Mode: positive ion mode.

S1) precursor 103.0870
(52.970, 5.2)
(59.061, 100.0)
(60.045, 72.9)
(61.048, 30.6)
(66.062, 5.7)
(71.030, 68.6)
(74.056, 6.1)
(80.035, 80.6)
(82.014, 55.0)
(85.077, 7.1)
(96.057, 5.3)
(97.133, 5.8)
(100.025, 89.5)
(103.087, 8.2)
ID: Likely formula C4H10N2O ([M+H]+, ion C4H11N2O+). Some main peaks are unassigned, so the spectrum may be mixed. It comes off at 913 s.

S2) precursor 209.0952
(72.045, 49.8) [C3H6NO+]
(78.985, 3.2)
(96.996, 7.8) [CH5O3S+]
(117.960, 8.2)
(120.048, 27.9) [C4H10NOS+ (loss of C3H7NO2)]
(138.058, 21.8) [C4H12NO2S+ (loss of C3H5NO)]
(145.079, 2.6)
(146.063, 6.3) [C6H12NOS+ (loss of CH5NO2)]
(150.022, 4.1) [C4H8NO3S+ (loss of C3H9N)]
(164.074, 7.7) [C6H14NO2S+ (loss of CH3NO)]
(173.074, 60.7) [C7H13N2OS+ (loss of 2 H2O)]
(181.101, 7.6) [C6H17N2O2S+ (loss of CO)]
(191.085, 25.5) [C7H15N2O2S+ (loss of H2O)]
(192.069, 100.0) [C7H14NO3S+ (loss of NH3)]
(209.095, 83.7) [C7H17N2O3S+ precursor]
ID: Tentative composition C7H17N2O3S+. This spectrum alone may not be enough to confirm it. It comes off at 913 s.

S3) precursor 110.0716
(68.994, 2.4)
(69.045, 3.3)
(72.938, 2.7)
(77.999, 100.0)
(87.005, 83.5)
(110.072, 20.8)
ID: Ion formula C5H8N3+; adduct and structure open. This scan alone may not settle the call. Some main peaks are unassigned, so the spectrum may be mixed. It comes off at 914 s.

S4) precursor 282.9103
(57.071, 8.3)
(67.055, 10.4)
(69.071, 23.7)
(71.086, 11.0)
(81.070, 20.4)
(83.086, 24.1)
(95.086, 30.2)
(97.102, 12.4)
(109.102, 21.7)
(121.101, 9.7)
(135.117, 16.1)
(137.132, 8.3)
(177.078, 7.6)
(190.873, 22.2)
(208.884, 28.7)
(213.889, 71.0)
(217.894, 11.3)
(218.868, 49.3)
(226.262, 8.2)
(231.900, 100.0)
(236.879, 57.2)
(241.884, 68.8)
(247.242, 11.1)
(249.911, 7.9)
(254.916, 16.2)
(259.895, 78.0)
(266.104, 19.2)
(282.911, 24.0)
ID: Reads as inorganic or metal-containing ion. It comes off at 914 s.

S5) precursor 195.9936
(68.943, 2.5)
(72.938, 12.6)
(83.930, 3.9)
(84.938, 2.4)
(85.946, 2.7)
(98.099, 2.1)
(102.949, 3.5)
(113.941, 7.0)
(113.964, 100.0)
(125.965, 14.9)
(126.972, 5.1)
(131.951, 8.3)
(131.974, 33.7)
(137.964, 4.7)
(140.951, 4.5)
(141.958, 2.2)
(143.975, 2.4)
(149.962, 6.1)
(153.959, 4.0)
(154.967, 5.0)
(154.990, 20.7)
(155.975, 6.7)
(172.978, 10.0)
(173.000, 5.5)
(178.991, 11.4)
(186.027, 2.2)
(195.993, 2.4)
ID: Reads as inorganic or metal-containing ion. It comes off at 915 s.

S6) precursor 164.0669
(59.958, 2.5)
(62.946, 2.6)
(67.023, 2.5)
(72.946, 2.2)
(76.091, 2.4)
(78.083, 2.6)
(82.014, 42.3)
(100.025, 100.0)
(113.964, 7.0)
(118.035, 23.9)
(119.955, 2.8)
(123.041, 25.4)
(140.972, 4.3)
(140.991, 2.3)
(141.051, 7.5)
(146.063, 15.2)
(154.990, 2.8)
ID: Probably not a sample metabolite as such: magnesium adduct ion, MgC6H10N3O+. It comes off at 915 s.

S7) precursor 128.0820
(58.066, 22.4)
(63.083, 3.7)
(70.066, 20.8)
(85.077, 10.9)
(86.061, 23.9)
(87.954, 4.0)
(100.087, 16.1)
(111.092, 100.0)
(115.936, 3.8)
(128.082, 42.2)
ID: Tentative composition C5H10N3O+. It comes off at 916 s.

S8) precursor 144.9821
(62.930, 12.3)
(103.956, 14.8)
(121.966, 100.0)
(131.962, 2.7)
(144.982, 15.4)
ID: Reads as inorganic or metal-containing ion. It comes off at 916 s.

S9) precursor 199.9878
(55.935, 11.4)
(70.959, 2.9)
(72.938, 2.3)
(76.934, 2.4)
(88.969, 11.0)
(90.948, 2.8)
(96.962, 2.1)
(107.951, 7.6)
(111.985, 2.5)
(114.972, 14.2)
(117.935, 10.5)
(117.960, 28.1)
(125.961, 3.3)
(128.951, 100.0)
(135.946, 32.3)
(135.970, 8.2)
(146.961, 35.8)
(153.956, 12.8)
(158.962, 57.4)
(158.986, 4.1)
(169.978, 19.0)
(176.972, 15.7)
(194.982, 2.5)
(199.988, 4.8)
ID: Reads as inorganic or metal-containing ion. It comes off at 917 s.

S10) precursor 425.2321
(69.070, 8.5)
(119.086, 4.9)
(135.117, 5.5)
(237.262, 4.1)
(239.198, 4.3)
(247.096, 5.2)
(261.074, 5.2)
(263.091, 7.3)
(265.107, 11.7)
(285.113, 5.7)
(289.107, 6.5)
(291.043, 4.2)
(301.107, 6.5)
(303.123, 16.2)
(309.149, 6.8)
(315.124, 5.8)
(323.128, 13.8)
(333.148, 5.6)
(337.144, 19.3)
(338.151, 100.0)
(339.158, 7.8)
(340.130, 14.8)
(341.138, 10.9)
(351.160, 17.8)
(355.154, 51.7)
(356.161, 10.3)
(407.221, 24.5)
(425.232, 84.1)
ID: Likely formula C26H32O5 ([M+H]+, ion C26H33O5+). It comes off at 917 s.

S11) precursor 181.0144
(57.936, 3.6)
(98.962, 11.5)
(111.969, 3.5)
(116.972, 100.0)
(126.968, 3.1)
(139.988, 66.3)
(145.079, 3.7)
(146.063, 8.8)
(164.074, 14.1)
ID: Reads as inorganic or metal-containing ion. It comes off at 917 s.

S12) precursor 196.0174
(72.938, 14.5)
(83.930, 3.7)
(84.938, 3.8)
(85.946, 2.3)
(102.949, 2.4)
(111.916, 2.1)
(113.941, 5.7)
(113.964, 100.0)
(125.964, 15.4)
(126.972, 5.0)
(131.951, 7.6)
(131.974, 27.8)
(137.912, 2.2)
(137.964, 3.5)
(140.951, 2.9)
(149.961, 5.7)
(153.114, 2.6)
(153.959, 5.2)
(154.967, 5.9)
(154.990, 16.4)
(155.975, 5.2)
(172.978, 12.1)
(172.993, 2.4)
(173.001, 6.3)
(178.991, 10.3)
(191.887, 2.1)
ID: Reads as inorganic or metal-containing ion. It comes off at 917 s.

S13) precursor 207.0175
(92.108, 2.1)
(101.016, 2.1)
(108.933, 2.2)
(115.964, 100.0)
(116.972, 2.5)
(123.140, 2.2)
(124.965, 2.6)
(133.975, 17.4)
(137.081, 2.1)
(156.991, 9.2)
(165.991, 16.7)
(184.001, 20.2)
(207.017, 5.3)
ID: Reads as inorganic or metal-containing ion. It comes off at 917 s.

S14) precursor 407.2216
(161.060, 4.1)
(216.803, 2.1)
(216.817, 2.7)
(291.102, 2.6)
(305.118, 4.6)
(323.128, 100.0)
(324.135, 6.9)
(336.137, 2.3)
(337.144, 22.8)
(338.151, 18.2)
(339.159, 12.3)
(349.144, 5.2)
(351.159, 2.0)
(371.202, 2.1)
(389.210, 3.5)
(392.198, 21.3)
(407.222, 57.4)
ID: Tentative composition C26H31O4+. It comes off at 918 s.

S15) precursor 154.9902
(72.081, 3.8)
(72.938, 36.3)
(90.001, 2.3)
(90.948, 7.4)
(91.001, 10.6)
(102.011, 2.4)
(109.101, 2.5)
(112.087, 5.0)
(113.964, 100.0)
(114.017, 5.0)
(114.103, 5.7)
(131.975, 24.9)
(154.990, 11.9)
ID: Reads as inorganic or metal-containing ion. It comes off at 919 s.

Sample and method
Organism or sample type: Gossypium
Instrument: Q Exactive
Preparation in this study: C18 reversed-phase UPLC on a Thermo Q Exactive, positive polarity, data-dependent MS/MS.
Material: cotton leaves
Method: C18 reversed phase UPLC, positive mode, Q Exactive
Title: Massive Cotton pos gutcontent faeces
Accession: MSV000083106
